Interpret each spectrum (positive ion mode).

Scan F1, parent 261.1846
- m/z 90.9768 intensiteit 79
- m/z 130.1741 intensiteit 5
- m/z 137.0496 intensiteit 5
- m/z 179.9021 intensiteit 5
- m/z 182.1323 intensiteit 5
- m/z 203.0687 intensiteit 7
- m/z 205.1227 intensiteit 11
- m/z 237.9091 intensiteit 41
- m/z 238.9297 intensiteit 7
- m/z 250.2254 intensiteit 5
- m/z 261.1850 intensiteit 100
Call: Likely inorganic or metal-containing ion. Observed at 2.4 min.

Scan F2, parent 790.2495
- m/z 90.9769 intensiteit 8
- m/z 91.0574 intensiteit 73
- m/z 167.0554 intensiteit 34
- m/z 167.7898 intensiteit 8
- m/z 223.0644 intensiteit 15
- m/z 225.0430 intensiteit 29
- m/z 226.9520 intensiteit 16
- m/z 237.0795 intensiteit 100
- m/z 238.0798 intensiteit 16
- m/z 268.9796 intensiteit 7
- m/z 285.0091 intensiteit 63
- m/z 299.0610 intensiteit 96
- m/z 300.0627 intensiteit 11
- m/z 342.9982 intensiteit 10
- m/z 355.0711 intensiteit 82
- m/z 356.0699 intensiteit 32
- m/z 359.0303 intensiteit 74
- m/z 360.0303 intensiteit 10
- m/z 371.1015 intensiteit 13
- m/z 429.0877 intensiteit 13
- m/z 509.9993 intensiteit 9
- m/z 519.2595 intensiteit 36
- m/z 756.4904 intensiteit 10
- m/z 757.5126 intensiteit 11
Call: Likely siloxane background ion. Observed at 12.7 min.

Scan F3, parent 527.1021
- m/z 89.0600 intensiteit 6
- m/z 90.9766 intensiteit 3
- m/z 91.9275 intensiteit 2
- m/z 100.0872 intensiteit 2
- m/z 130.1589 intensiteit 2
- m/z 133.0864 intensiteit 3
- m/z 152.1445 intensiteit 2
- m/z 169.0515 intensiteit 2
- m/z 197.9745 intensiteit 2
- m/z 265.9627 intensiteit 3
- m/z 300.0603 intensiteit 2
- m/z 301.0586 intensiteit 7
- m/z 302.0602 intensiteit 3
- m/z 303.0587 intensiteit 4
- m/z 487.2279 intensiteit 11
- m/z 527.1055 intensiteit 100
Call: No formula scored well. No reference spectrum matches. Observed at 11.3 min.

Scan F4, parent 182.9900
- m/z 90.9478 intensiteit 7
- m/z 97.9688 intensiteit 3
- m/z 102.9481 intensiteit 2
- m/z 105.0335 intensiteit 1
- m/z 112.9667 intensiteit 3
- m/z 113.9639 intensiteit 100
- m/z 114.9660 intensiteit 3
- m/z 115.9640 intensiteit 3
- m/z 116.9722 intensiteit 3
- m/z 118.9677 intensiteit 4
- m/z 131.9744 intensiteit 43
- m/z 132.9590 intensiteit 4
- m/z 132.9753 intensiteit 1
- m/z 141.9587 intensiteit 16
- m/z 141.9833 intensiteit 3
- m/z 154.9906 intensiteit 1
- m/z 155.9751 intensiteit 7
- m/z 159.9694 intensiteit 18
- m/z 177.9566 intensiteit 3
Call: Likely inorganic or metal-containing ion. Observed at 15.0 min.

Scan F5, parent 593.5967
- m/z 80.9482 intensiteit 3
- m/z 87.0444 intensiteit 2
- m/z 88.9813 intensiteit 1
- m/z 90.9770 intensiteit 7
- m/z 99.0376 intensiteit 1
- m/z 104.9244 intensiteit 1
- m/z 115.0755 intensiteit 3
- m/z 125.0467 intensiteit 1
- m/z 133.0862 intensiteit 2
- m/z 170.0304 intensiteit 2
- m/z 309.3261 intensiteit 27 "C20H41N2+"
- m/z 310.3092 intensiteit 100 "C20H40NO+"
- m/z 311.3141 intensiteit 19
- m/z 327.3370 intensiteit 27 "C20H43N2O+"
- m/z 328.3408 intensiteit 4
- m/z 345.0012 intensiteit 2
- m/z 593.5941 intensiteit 4 "precursor"
Call: [M+H]+ of C38H76N2O2; a weak lead is CCCCCCCCCCCCCCCCCC(=O)NCCNC(=O)CCCCCCCCCCCCCCCCC or something close to it. Observed at 11.4 min.
Candidates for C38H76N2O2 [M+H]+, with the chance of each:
CCCCCCCCCCCCCCCCCC(=O)NCCNC(=O)CCCCCCCCCCCCCCCCC: 44%
none of these: 56%

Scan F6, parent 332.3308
- m/z 91.0543 intensiteit 51 "C7H7+"
- m/z 92.0576 intensiteit 4
- m/z 95.0858 intensiteit 1
- m/z 100.9873 intensiteit 1
- m/z 128.9535 intensiteit 8
- m/z 184.8879 intensiteit 1
- m/z 195.9705 intensiteit 1
- m/z 208.1266 intensiteit 1
- m/z 240.2688 intensiteit 28 "C16H34N+ (C7H8 lost)"
- m/z 241.2728 intensiteit 7
- m/z 264.2531 intensiteit 1
- m/z 291.2294 intensiteit 14
- m/z 292.2324 intensiteit 4
- m/z 332.3312 intensiteit 100 "precursor"
Call: [M]+ of C23H42N; a weak lead is Benzyl-dimethyl-tetradecylammonium, CCCCCCCCCCCCCC[N+](C)(C)Cc1ccccc1 or something close to it. A better scan would help confirm this. Observed at 10.5 min.
Candidates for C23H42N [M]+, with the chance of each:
Benzyl-dimethyl-tetradecylammonium, CCCCCCCCCCCCCC[N+](C)(C)Cc1ccccc1: 51%
none of these: 49%

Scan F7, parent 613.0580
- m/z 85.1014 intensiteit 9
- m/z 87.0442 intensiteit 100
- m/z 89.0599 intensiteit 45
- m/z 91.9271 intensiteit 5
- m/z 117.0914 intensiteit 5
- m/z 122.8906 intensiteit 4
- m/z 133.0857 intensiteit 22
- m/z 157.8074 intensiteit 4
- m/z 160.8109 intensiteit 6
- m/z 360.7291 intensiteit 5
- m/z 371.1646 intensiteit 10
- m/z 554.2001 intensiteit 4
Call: No formula scored well. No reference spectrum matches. Observed at 10.8 min.

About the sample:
Acquired on: Q Exactive
Study design: Non-targeted LC-MS/MS of solid-phase (PPL) extracted dissolved organic matter from marine water sampled in a bay. The runs are samples of different extraction volumes plus many blanks; no treatment comparison is designed.
Run type: blank
Method: positive mode
Study: Marine DOM Hawaii K-Bay Survey
